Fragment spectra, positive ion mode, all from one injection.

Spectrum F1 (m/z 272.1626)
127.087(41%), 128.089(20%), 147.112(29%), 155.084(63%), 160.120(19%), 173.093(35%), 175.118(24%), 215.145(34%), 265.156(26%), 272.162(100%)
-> Ion formula probably C12H22N3O4+. A better scan would help confirm this. Retention 1.3 min.

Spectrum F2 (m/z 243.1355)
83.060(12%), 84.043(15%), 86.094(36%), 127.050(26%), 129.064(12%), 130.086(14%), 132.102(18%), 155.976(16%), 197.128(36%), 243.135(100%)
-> Ion C11H19N2O4+, likely [M+H]+ of C11H18N2O4; structure open. Retention 1.4 min.

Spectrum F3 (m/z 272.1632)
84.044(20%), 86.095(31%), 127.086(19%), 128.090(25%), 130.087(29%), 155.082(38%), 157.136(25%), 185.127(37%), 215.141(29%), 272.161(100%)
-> Ion formula probably C12H22N3O4+. A better scan would help confirm this. Retention 1.4 min.

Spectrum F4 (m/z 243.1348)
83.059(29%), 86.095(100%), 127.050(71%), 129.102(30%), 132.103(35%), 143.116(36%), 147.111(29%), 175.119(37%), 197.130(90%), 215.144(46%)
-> Losses from the precursor: CH2O2 to 197.130. Fragments with one fitting formula: 86.095 C5H12N+. Retention 1.4 min.

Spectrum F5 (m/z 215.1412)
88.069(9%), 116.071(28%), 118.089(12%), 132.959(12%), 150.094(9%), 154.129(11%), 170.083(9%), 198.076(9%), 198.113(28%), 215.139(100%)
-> Composition C10H19N2O3+; not identified further. A better scan would help confirm this. Retention 1.4 min.

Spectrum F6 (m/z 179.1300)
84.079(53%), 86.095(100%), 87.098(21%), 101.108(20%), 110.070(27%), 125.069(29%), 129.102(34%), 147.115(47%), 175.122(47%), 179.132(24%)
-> Fragments with one fitting formula: 101.108 C5H13N2+. Retention 1.4 min.

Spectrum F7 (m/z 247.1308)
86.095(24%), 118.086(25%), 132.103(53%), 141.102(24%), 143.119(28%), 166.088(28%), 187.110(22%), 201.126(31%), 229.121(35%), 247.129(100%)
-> Tentatively aspartylleucine, CC(C)CC(NC(=O)C(N)CC(=O)O)C(=O)O or a related isomer (C10H18N2O5, [M+H]+). Likely class: Carboxylic acids and derivatives. Retention 1.4 min.
Candidates for C10H18N2O5 [M+H]+, with the chance of each: aspartylleucine, CC(C)CC(NC(=O)C(N)CC(=O)O)C(=O)O: 58%; Asp-Ile, CCC(C)C(NC(=O)C(N)CC(=O)O)C(=O)O: 11%; other: 31%
Peaks: 118.086: C5H12NO2+ (loss of C5H7NO3); 132.103: C6H14NO2+ (loss of C4H5NO3); 141.102: C7H13N2O+ (loss of C3H6O4); 143.119: C7H15N2O+ (loss of C3H4O4); 166.088: C9H12NO2+ (loss of CH7NO3); 247.129: precursor

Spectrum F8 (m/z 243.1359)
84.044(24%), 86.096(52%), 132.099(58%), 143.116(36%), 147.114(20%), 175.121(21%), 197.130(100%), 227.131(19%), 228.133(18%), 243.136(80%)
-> Ion formula probably C11H19N2O4+. Retention 1.4 min.

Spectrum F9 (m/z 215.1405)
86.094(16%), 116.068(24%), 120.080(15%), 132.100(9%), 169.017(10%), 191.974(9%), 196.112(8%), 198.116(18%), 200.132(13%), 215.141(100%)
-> Ion formula probably C10H19N2O3+. A better scan would help confirm this. Retention 1.4 min.

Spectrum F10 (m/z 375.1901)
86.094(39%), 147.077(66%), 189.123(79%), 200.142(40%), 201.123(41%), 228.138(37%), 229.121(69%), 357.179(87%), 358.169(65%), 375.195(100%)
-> Losses from the precursor: H2O to 357.179. Formula candidates: C20H27N2O5+ (score 0.10, explains 72%). Retention 1.4 min.

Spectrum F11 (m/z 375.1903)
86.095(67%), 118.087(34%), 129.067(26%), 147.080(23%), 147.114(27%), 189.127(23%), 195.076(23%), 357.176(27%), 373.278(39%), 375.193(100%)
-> Losses from the precursor: H2O to 357.176. Fragments with one fitting formula: 118.087 C5H12NO2+, 86.095 C5H12N+. Retention 1.4 min.

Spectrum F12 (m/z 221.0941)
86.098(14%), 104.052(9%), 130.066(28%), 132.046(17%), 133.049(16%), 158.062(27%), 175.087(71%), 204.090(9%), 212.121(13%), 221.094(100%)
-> Ion formula probably C11H13N2O3+. A better scan would help confirm this. Retention 1.4 min.

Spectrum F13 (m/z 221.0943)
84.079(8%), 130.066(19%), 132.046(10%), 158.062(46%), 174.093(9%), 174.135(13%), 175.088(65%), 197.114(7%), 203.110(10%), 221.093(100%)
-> Ion C11H13N2O3+, likely [M+H]+ of C11H12N2O3; structure open. A better scan would help confirm this. Retention 1.5 min.
Candidates for C11H12N2O3 [M+H]+, with the chance of each: Oxindolylalanine, NC(CC1C(=O)Nc2ccccc21)C(=O)O: 28%; other: 72%
Peaks: 84.079: C5H10N+ (loss of C6H3NO3); 130.066: C9H8N+ (loss of C2H5NO3); 132.046: C8H6NO+ (loss of C3H7NO2); 175.088: C10H11N2O+ (loss of CH2O2); 221.093: precursor

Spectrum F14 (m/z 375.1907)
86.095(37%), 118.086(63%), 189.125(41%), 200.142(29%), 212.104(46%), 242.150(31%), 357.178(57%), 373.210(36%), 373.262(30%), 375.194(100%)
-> Losses from the precursor: H2O to 357.178. Fragments with one fitting formula: 118.086 C5H12NO2+, 86.095 C5H12N+. Formula candidates: C18H28N2NaO5+ (score 0.42, explains 81%); C15H27N4O7+ (score 0.08, explains 77%). Retention 1.5 min.

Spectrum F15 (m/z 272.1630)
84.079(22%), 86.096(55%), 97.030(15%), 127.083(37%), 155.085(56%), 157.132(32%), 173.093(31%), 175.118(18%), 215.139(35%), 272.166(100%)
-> Fragments with one fitting formula: 155.085 C12H11+, 97.030 C5H5O2+, 86.096 C5H12N+, 84.079 C5H10N+. Retention 1.5 min.

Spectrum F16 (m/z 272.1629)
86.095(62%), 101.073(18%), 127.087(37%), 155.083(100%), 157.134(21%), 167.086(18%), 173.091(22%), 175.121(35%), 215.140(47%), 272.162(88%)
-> Tentatively Gly-Pro-Val, CC(C)C(NC(=O)C1CCCN1C(=O)CN)C(=O)O or a related isomer (C12H21N3O4, [M+H]+). A better scan would help confirm this. Retention 1.5 min.
Candidates for C12H21N3O4 [M+H]+, with the chance of each: Gly-Pro-Val, CC(C)C(NC(=O)C1CCCN1C(=O)CN)C(=O)O: 51%; other: 49%
Peaks: 86.095: C5H12N+ (loss of C7H10N2O4); 127.087: C6H11N2O+ (loss of C6H11NO3); 155.083: C7H11N2O2+ (loss of C5H11NO2); 157.134: C8H17N2O+ (loss of C4H5NO3); 173.091: C7H13N2O3+ (loss of C5H9NO); 175.121: C11H15N2+ (loss of CH7NO4); 215.140: C10H19N2O3+ (loss of C2H3NO); 272.162: precursor

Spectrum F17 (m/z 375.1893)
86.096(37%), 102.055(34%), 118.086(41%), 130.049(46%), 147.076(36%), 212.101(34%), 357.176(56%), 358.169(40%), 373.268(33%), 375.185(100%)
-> Ion formula probably C15H27N4O7+. A better scan would help confirm this. Retention 1.5 min.
Peaks: 86.096: C5H12N+; 102.055: C4H8NO2+; 118.086: C5H12NO2+; 130.049: C5H8NO3+; 147.076: C5H11N2O3+; 212.101: C9H14N3O3+ (loss of C6H13NO4); 357.176: C15H25N4O6+ (loss of H2O); 375.185: precursor

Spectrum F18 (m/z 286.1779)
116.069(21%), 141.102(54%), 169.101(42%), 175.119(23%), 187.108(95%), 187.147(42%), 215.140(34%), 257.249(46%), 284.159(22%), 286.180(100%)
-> Fragments with one fitting formula: 116.069 C5H10NO2+. Retention 1.5 min.

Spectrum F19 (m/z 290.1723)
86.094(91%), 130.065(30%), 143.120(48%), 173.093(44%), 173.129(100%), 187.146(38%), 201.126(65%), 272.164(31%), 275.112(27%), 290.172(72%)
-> Ion formula probably C12H24N3O5+. A better scan would help confirm this. Retention 1.5 min.

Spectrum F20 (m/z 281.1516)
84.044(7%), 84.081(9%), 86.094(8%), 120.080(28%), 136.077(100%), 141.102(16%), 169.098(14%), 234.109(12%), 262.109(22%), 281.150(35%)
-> Ion C14H21N2O4+, likely [M+H]+ of C14H20N2O4; structure open. Likely class: Carboxylic acids and derivatives. Retention 1.5 min.
Candidates for C14H20N2O4 [M+H]+, with the chance of each: Tyrosyl-Valine, CC(C)C(NC(=O)C(N)Cc1ccc(O)cc1)C(=O)O: 16%; other: 84%
Peaks: 84.044: C4H6NO+ (loss of C10H15NO3); 84.081: C5H10N+ (loss of C9H11NO4); 120.080: C8H10N+ (loss of C6H11NO4); 136.077: C8H10NO+ (loss of C6H11NO3); 141.102: C7H13N2O+ (loss of C7H8O3); 169.098: C8H13N2O2+ (loss of C6H8O2); 281.150: precursor

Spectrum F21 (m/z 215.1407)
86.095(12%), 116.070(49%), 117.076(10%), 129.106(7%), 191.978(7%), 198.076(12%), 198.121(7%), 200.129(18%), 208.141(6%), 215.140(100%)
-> Ion formula probably C10H19N2O3+. Retention 1.5 min.

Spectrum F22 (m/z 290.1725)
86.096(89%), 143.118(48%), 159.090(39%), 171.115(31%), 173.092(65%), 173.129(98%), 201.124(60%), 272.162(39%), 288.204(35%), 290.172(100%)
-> Ion C12H24N3O5+, likely [M+H]+ of C12H23N3O5; structure open. A better scan would help confirm this. Retention 1.5 min.
Peaks: 86.096: C5H12N+; 143.118: C7H15N2O+ (loss of C5H9NO4); 159.090: C10H11N2+ (loss of C2H13NO5); 173.092: C7H13N2O3+ (loss of C5H11NO2); 173.129: C8H17N2O2+ (loss of C4H7NO3); 201.124: C9H17N2O3+ (loss of C3H7NO2); 272.162: C12H22N3O4+ (loss of H2O); 290.172: precursor

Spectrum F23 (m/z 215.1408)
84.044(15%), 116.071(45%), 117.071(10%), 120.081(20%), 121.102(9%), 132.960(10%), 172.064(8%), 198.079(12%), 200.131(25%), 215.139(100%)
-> Composition C10H19N2O3+; not identified further. A better scan would help confirm this. Retention 1.5 min.

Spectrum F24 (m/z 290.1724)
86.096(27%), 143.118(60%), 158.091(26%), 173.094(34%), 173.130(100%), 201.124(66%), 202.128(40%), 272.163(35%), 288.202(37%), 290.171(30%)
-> Ion formula probably C12H24N3O5+. A better scan would help confirm this. Retention 1.5 min.
Candidates for C12H23N3O5 [M+H]+, with the chance of each: Thr-Ala-Val, CC(NC(=O)C(N)C(C)O)C(=O)NC(C(=O)O)C(C)C: 6%; Gly-Leu-Thr, CC(C)CC(NC(=O)CN)C(=O)NC(C(=O)O)C(C)O: 4%; other: 90%
Peaks: 86.096: C5H12N+; 143.118: C7H15N2O+ (loss of C5H9NO4); 158.091: C6H12N3O2+ (loss of C6H12O3); 201.124: C9H17N2O3+ (loss of C3H7NO2); 272.163: C12H22N3O4+ (loss of H2O); 290.171: precursor

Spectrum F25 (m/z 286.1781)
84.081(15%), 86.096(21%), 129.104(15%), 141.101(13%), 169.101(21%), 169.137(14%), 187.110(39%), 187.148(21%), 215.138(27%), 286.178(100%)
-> Ion formula probably C13H24N3O4+. A better scan would help confirm this. Retention 1.5 min.
Candidates for C13H23N3O4 [M+H]+, with the chance of each: Ala-Pro-Val, CC(N)C(=O)N1CCCC1C(=O)NC(C(=O)O)C(C)C: 35%; other: 65%
Peaks: 84.081: C5H10N+; 86.096: C5H12N+; 141.101: C7H13N2O+ (loss of C6H11NO3); 215.138: C10H19N2O3+ (loss of C3H5NO); 286.178: precursor

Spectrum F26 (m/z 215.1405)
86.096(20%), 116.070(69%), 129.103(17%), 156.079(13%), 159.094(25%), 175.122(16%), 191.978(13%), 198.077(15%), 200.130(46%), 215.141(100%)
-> Ion C10H19N2O3+, likely [M+H]+ of C10H18N2O3; structure open. A better scan would help confirm this. Retention 1.5 min.
Candidates for C10H18N2O3 [M+H]+, with the chance of each: Valylproline, CC(C)C(N)C(=O)N1CCCC1C(=O)O: 15%; other: 85%
Peaks: 86.096: C5H12N+ (loss of C5H7NO3); 116.070: C5H10NO2+ (loss of C5H9NO); 129.103: C6H13N2O+ (loss of C4H6O2); 215.141: precursor

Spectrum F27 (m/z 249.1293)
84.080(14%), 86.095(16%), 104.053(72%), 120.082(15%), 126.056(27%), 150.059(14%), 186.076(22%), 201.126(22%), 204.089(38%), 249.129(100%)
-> Tentatively met-val, CSCCC(N)C(=O)NC(C(=O)O)C(C)C or a related isomer (C10H20N2O3S, [M+H]+). Likely class: Carboxylic acids and derivatives. A better scan would help confirm this. Retention 1.5 min.
Candidates for C10H20N2O3S [M+H]+, with the chance of each: met-val, CSCCC(N)C(=O)NC(C(=O)O)C(C)C: 36%; other: 64%
Peaks: 84.080: C5H10N+ (loss of C5H11NO3S); 86.095: C5H12N+ (loss of C5H9NO3S); 104.053: C4H10NS+ (loss of C6H11NO3); 126.056: C6H8NO2+ (loss of C4H13NOS); 150.059: C5H12NO2S+ (loss of C5H9NO); 249.129: precursor

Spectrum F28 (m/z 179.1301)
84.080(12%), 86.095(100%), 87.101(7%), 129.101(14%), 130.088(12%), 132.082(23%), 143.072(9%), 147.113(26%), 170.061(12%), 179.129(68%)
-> Fragments with one fitting formula: 86.095 C5H12N+, 84.080 C5H10N+. Formula candidates: C9H15N4+ (score 0.10, explains 35%). Retention 1.5 min.

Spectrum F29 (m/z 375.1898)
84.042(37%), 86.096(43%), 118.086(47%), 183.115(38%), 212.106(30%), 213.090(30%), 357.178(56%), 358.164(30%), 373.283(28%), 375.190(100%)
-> Ion C15H27N4O7+, likely [M+H]+ of C15H26N4O7; structure open. A better scan would help confirm this. Retention 1.5 min.
Candidates for C15H26N4O7 [M+H]+, with the chance of each: Gln-Glu-Val, CC(C)C(NC(=O)C(CCC(=O)O)NC(=O)C(N)CCC(N)=O)C(=O)O: 28%; Glu-Gln-Val, CC(C)C(NC(=O)C(CCC(N)=O)NC(=O)C(N)CCC(=O)O)C(=O)O: 7%; other: 65%
Peaks: 86.096: C5H12N+; 118.086: C5H12NO2+; 212.106: C14H14NO+ (loss of CH13N3O6); 357.178: C15H25N4O6+ (loss of H2O); 375.190: precursor

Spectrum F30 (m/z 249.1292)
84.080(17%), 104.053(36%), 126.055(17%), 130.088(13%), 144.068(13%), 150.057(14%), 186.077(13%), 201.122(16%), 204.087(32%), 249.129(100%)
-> Fragments with one fitting formula: 84.080 C5H10N+. Retention 1.6 min.

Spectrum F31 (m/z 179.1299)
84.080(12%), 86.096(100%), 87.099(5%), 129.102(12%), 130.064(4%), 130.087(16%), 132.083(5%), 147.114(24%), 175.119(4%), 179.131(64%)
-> Fragments with one fitting formula: 86.096 C5H12N+, 84.080 C5H10N+. Retention 1.6 min.

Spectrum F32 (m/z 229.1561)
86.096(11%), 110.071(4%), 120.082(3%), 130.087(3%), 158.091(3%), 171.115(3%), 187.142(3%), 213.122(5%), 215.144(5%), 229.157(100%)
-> Composition C11H21N2O3+; not identified further. A better scan would help confirm this. Retention 1.6 min.

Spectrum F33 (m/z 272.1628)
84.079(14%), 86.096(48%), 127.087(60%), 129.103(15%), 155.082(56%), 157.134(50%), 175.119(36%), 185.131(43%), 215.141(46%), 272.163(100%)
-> Tentatively Gly-Pro-Val, CC(C)C(NC(=O)C1CCCN1C(=O)CN)C(=O)O or a related isomer (C12H21N3O4, [M+H]+). A better scan would help confirm this. Retention 1.6 min.
Candidates for C12H21N3O4 [M+H]+, with the chance of each: Gly-Pro-Val, CC(C)C(NC(=O)C1CCCN1C(=O)CN)C(=O)O: 52%; other: 48%
Peaks: 86.096: C5H12N+ (loss of C7H10N2O4); 127.087: C6H11N2O+ (loss of C6H11NO3); 129.103: C6H13N2O+ (loss of C6H9NO3); 155.082: C7H11N2O2+ (loss of C5H11NO2); 157.134: C8H17N2O+ (loss of C4H5NO3); 215.141: C10H19N2O3+ (loss of C2H3NO); 272.163: precursor

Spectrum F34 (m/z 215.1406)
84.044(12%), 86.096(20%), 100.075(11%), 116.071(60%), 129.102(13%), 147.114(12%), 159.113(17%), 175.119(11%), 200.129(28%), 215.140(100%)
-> Ion formula probably C10H19N2O3+. Likely class: Carboxylic acids and derivatives. Retention 1.6 min.
Peaks: 84.044: C4H6NO+ (loss of C6H13NO2); 86.096: C5H12N+ (loss of C5H7NO3); 100.075: C5H10NO+ (loss of C5H9NO2); 116.071: C5H10NO2+ (loss of C5H9NO); 129.102: C6H13N2O+ (loss of C4H6O2); 159.113: C7H15N2O2+ (loss of C3H4O); 215.140: precursor

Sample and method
Species: Mus musculus
Mass spectrometer: maXis
This injection: genotype: Iga knockout; strain: C57Bl/6; health: obese no IgA; antibiotics: none; method: reverse phase C18, ESI positive, maXis Impact HD; material: feces; treatment: high-fat diet; time: 11 months; extract: ethanol-water (9:1)
Study: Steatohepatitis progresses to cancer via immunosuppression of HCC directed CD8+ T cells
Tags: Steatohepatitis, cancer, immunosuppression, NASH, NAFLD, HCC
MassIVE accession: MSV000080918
